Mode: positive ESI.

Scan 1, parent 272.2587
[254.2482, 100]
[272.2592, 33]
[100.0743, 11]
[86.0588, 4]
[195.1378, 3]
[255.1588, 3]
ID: Ion C16H34NO2+, likely [M+H]+ of C16H33NO2; structure open. A better scan would help confirm this. (p = 0.84). Elutes at 541 s.
Assigned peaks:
254.2482 C16H32NO+
272.2592 precursor

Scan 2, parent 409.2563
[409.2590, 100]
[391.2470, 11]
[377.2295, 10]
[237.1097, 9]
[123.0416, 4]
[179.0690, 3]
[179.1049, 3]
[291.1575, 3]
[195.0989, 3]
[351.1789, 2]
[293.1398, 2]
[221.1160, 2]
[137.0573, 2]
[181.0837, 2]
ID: Losses from the precursor: CH4O to 377.2295. Candidate ion formulas, none certain: C21H38NaO6+ (67% of fragment height). Elutes at 450 s.

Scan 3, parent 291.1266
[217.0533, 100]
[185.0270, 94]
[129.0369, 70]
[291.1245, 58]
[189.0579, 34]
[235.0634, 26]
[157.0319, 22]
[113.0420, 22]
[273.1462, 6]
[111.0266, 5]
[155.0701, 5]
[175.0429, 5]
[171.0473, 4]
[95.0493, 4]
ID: Losses from the precursor: C4H8 to 235.0634. Candidate ion formulas, none certain: C13H23O5S+ (79% of fragment height). If right, neutral C13H22O5S, [M+H]+. Assuming C13H23O5S+: fragment formulas: 235.0634 C9H15O5S+, 217.0533 C9H13O4S+, 189.0579 C8H13O3S+, 175.0429 C7H11O3S+, 171.0473 C8H11O2S+, 157.0319 C7H9O2S+, 155.0701 C8H11O3+, 129.0369 C6H9OS+, 113.0420 C6H9S+, 111.0266 C6H7S+. Elutes at 472 s.

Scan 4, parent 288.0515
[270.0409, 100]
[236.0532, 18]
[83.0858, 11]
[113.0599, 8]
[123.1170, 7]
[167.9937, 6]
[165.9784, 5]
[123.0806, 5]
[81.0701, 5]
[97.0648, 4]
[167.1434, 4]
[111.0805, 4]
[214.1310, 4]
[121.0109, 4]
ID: Tentatively 2-(1,3-benzothiazol-2-ylsulfanyl)-1-phenylethanol, OC(CSc1nc2ccccc2s1)c1ccccc1 (C15H13NOS2, [M+H]+). (p = 0.59). Elutes at 595 s.
Chance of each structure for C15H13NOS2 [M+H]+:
2-(1,3-benzothiazol-2-ylsulfanyl)-1-phenylethanol, OC(CSc1nc2ccccc2s1)c1ccccc1: 59%
other: 41%
Assigned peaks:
81.0701 C6H9+
97.0648 C6H9O+
165.9784 C7H4NS2+
167.9937 C7H6NS2+
236.0532 C15H10NS+
270.0409 C15H12NS2+

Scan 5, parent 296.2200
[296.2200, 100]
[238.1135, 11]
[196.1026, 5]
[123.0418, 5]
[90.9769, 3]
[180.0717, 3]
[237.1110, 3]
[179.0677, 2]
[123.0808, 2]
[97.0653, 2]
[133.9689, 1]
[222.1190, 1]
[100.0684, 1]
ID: Unassigned. Elutes at 563 s.

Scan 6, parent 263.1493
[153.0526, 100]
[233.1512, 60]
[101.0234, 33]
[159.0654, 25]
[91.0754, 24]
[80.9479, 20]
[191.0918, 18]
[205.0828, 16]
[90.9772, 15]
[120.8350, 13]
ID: Best ion formula, uncertain: C12H23O6+. This ion alone may not settle the call. Elutes at 400 s.

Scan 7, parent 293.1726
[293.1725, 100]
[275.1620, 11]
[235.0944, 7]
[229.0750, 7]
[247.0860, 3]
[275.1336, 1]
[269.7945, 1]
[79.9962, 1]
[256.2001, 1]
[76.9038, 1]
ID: Ion C15H26NaO4+, likely [M+Na]+ of C15H26O4; structure open. (p = 0.70). Elutes at 350 s.
Assigned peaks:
235.0944 C11H16NaO4+
275.1620 C15H24NaO3+
293.1725 precursor

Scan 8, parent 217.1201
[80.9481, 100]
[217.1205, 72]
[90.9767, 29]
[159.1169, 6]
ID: Ion formula C12H18NaO2+; adduct and structure open. This ion alone may not settle the call. Elutes at 441 s.

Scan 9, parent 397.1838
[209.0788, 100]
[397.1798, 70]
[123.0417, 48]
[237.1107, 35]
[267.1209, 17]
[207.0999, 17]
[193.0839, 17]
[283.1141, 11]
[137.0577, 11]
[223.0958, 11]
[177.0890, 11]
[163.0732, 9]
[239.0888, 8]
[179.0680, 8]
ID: Candidate ion formulas, none certain: C18H30NaO8+ (74% of fragment height). Elutes at 453 s.

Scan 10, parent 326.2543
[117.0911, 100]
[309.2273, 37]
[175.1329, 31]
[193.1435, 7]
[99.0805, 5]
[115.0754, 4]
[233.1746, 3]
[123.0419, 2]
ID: [M+NH4]+ of C15H32O6; a weak lead is PPG (5), CC(O)COC(C)COC(C)COC(C)COC(C)CO or something close to it. (p = 0.57). Elutes at 329 s.
Chance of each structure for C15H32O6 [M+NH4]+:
PPG (5), CC(O)COC(C)COC(C)COC(C)COC(C)CO: 33%
OCCCOCCCOCCCOCCCOCCCO: 22%
CC(O)COCC(C)OCC(C)OCC(C)OCC(C)O (in silico): 6%
CC(O)COC(C)COCC(C)OCC(C)OCC(C)O: 4%
CC(O)COCC(C)OC(C)COCC(C)OC(C)CO: 3%
other: 32%
Assigned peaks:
99.0805 C6H11O+
117.0911 C6H13O2+
175.1329 C9H19O3+
193.1435 C9H21O4+
309.2273 C15H33O6+

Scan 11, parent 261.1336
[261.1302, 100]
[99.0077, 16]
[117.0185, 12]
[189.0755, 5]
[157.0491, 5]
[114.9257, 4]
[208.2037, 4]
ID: Small ions: 117.0185 C4H5O4+, 99.0077 C4H3O3+. Elutes at 409 s.

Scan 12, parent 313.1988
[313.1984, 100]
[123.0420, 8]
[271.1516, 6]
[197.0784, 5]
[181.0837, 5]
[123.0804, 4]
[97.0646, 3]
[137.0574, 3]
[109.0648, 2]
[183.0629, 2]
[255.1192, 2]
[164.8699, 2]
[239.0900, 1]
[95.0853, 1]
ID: Ion C15H30NaO5+, likely [M+Na]+ of C15H30O5; structure open. This ion alone may not settle the call. (p = 0.81). Elutes at 449 s.
Assigned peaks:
95.0853 C7H11+
97.0646 C6H9O+
109.0648 C7H9O+
137.0574 C6H10NaO2+
181.0837 C8H14NaO3+
183.0629 C7H12NaO4+
197.0784 C8H14NaO4+
271.1516 C12H24NaO5+
313.1984 precursor

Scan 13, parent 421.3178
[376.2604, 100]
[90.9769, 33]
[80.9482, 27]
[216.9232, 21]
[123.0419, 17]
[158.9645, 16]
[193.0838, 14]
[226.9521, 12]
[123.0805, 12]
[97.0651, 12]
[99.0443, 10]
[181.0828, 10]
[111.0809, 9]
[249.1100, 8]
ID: Losses from the precursor: C2H7N to 376.2604. Small ions: 111.0809 C7H11O+, 99.0443 C5H7O2+, 97.0651 C6H9O+. Elutes at 569 s.

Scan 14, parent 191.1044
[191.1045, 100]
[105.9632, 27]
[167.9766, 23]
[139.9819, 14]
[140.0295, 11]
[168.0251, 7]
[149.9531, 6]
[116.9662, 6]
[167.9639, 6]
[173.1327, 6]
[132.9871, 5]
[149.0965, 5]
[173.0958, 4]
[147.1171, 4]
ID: Small ions: 149.0965 C10H13O+. Elutes at 360 s.

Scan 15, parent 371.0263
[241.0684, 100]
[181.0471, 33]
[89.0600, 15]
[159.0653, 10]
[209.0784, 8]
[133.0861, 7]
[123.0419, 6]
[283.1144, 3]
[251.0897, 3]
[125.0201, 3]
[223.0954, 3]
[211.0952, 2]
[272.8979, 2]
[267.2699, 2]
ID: Small ions: 159.0653 C7H11O4+, 133.0861 C6H13O3+, 89.0600 C4H9O2+. Possible markers: 89.0600 (polyethylene glycol unit). Elutes at 301 s.

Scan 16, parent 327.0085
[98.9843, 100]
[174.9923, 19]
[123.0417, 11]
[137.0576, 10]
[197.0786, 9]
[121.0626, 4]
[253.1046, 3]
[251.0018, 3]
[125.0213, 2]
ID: Best ion formula, uncertain: C9H19Cl3O4P+. This spectrum alone may not be enough to confirm it. (p = 0.78). Elutes at 560 s.

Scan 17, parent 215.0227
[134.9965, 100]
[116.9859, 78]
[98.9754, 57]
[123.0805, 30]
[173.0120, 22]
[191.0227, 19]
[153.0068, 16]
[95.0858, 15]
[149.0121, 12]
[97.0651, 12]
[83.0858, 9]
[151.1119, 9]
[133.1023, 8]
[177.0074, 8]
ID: Likely calcium adduct ion: CaC7H11O5+. (p = 0.90). Elutes at 301 s.

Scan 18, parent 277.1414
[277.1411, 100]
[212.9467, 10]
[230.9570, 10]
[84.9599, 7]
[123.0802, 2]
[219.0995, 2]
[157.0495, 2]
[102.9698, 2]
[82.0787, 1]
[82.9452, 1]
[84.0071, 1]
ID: Small ions: 157.0495 C7H9O4+. Elutes at 420 s.

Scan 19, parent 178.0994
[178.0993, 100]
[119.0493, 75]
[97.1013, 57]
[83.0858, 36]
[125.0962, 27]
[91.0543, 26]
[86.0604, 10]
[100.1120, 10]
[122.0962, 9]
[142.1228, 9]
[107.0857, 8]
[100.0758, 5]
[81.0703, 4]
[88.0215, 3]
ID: Tentatively 8-chlorooctanamide, NC(=O)CCCCCCCCl (C8H16ClNO, [M+H]+). (p = 0.52). Elutes at 398 s.
Chance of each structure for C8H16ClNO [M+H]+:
8-chlorooctanamide, NC(=O)CCCCCCCCl: 52%
other: 48%
Assigned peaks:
81.0703 C6H9+
83.0858 C6H11+
86.0604 C4H8NO+
97.1013 C7H13+
100.0758 C5H10NO+
100.1120 C6H14N+
142.1228 C8H16NO+
178.0993 precursor

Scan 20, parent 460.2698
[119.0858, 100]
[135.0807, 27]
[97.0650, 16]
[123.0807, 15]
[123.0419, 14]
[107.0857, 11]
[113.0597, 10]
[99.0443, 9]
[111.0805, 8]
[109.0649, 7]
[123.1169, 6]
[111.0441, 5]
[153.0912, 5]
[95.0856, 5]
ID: Candidate ion formulas, none certain: C26H38NO6+ (88% of fragment height). Assuming C26H38NO6+: fragment formulas: 153.0912 C9H13O2+, 135.0807 C9H11O+, 123.1169 C9H15+, 119.0858 C9H11+, 113.0597 C6H9O2+, 111.0805 C7H11O+, 111.0441 C6H7O2+, 109.0649 C7H9O+, 107.0857 C8H11+, 99.0443 C5H7O2+, 97.0650 C6H9O+, 95.0856 C7H11+. Elutes at 582 s.

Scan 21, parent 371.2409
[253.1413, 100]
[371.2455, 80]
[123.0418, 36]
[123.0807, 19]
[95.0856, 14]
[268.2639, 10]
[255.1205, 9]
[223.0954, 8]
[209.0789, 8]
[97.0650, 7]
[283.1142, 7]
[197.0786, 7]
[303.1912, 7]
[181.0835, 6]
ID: Small ions: 97.0650 C6H9O+, 95.0856 C7H11+. Candidate ion formulas, none certain: C18H36NaO6+ (68% of fragment height). Elutes at 595 s.

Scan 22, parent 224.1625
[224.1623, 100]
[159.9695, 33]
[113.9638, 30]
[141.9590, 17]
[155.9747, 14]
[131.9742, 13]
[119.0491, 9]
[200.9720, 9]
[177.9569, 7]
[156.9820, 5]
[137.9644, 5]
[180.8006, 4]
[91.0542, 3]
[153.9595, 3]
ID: Likely inorganic or metal-containing ion. (p = 0.80). Elutes at 358 s.

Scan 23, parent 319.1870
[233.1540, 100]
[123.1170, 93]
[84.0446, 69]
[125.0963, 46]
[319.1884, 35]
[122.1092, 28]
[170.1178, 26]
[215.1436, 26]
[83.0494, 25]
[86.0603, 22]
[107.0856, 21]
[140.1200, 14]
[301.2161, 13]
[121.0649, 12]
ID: Small ions: 170.1178 C9H16NO2+, 125.0963 C8H13O+, 123.1170 C9H15+, 121.0649 C8H9O+, 107.0856 C8H11+, 86.0603 C4H8NO+, 84.0446 C4H6NO+, 83.0494 C5H7O+. Possible markers: 84.0446 (glutamate or glutamine fragment). Elutes at 585 s.

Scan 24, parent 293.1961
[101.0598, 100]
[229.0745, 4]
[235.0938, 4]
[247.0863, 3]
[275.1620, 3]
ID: Ion C14H29O6+, likely [M+H]+ of C14H28O6; structure open. (p = 0.85). Elutes at 371 s.
Assigned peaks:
101.0598 C5H9O2+

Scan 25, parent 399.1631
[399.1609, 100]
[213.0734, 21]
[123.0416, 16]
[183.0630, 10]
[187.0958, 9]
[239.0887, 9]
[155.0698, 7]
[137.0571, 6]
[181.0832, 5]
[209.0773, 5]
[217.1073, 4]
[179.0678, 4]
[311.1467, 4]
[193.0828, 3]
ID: Ion C17H28NaO9+, likely [M+Na]+ of C17H28O9; structure open. (p = 0.73). Elutes at 419 s.
Assigned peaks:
137.0571 C6H10NaO2+
155.0698 C8H11O3+
179.0678 C8H12NaO3+
181.0832 C8H14NaO3+
183.0630 C7H12NaO4+
187.0958 C9H15O4+
193.0828 C9H14NaO3+
213.0734 C8H14NaO5+
217.1073 C10H17O5+
239.0887 C10H16NaO5+
311.1467 C14H24NaO6+
399.1609 precursor

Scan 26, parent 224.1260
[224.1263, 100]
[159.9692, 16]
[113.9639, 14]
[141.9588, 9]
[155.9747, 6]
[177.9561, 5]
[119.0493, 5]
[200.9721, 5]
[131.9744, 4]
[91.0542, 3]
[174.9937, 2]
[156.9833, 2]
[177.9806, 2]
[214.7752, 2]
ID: Likely inorganic or metal-containing ion. (p = 0.80). Elutes at 335 s.

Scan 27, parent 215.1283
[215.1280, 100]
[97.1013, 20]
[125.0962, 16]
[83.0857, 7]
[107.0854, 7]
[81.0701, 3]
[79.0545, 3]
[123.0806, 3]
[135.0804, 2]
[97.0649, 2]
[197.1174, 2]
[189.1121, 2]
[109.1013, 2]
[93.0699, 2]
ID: Tentatively Ethylene azelate, O=C1CCCCCCCC(=O)OCCO1 (C11H18O4, [M+H]+). (p = 0.51). Elutes at 330 s.
Chance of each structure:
Ethylene azelate, O=C1CCCCCCCC(=O)OCCO1 as [M+H]+: 51%
9-(2-hydroxyethoxy)-9-oxononanoic acid, O=C(O)CCCCCCCC(=O)OCCO as [M+H-H2O]+ (in silico): 5%
other: 44%
Assigned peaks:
79.0545 C6H7+
81.0701 C6H9+
83.0857 C6H11+
93.0699 C7H9+
97.0649 C6H9O+
97.1013 C7H13+
107.0854 C8H11+
109.1013 C8H13+
125.0962 C8H13O+
135.0804 C9H11O+
189.1121 C9H17O4+
197.1174 C11H17O3+
215.1280 precursor

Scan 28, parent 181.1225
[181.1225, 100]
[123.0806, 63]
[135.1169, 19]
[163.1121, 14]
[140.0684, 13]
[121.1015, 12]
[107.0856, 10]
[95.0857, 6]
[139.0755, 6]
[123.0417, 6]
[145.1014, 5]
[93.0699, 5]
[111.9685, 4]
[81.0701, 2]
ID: Ion C11H17O2+, likely [M+H]+ of C11H16O2; structure open. (p = 0.74). Elutes at 473 s.
Assigned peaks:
93.0699 C7H9+
95.0857 C7H11+
107.0856 C8H11+
121.1015 C9H13+
135.1169 C10H15+
139.0755 C8H11O2+
145.1014 C11H13+
163.1121 C11H15O+
181.1225 precursor

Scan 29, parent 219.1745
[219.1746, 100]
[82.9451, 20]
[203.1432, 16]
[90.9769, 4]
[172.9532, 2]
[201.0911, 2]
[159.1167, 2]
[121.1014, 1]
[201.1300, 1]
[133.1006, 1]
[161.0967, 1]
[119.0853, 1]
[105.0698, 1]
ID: Ion formula C15H23O+; adduct and structure open. Elutes at 459 s.

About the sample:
Study organism: Coral
MS platform: Q Exactive
Study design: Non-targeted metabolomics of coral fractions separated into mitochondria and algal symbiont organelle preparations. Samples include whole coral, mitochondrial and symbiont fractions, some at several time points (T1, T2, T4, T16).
Dataset: Coral Organelles
